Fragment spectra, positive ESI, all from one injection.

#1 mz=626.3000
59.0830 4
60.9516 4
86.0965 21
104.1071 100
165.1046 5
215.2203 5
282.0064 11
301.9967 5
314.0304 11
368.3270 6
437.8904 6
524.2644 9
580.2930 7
Small ions: 104.1071 C5H14NO+, 86.0965 C5H12N+. Possible markers: 104.1071 (choline), 86.0965 (leucine or isoleucine immonium). No formula scored well. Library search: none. Retention time: 6.9 min.

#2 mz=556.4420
87.0444 4
89.0599 100 C4H9O2+
90.0635 1
104.1071 1
107.0704 1
131.0706 1
133.0861 65 C6H13O3+
134.0893 1
177.1124 20 C8H17O4+
221.1390 2
283.1754 2
327.2041 1
371.2289 18 C16H35O9+ loss of C12H27N
[M+NH4]+ of C28H58O9; probably Octaethylene glycol monododecyl ether, CCCCCCCCCCCCOCCOCCOCCOCCOCCOCCOCCOCCO or a near isomer. Likely class: Organooxygen compounds. Confidence 0.75. Retention time: 6.9 min.
Structure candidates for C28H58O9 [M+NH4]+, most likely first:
Octaethylene glycol monododecyl ether, CCCCCCCCCCCCOCCOCCOCCOCCOCCOCCOCCOCCO, p=0.75
something else, p=0.25

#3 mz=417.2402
57.0706 7 C4H9+
67.0547 11 C5H7+
69.0704 6 C5H9+
81.0704 39 C6H9+
83.0863 7 C6H11+
93.0704 6 C7H9+
95.0858 41 C7H11+
98.9842 49 H4O4P+
109.1017 26 C8H13+
119.0862 6 C9H11+
121.1015 6 C9H13+
123.1171 11 C9H15+
135.1180 6 C10H15+
149.1329 7 C11H17+
155.0106 100 C3H8O5P+
175.1476 6 C13H19+
245.2275 11 C18H29+ loss of C3H9O6P
263.2364 38 C18H31O+ loss of C3H7O5P
296.2424 6
302.8850 5
Ion formula probably C21H38O6P+. Confidence 0.64. Retention time: 6.9 min.
Structure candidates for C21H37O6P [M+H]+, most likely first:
CPA(18:2(9Z,12Z)/0:0), CCCCCC=CCC=CCCCCCCCC(=O)OCC1COP(=O)(O)O1, p=0.43
something else, p=0.57

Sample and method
Species: Mus musculus
MS platform: Q Exactive
This injection: extract: methanol-water (1:1); method: reverse phase C18, positive ESI, Q Exactive; material: duodenum
Dataset: ABX 3D Mouse Plates 1-16
Accession: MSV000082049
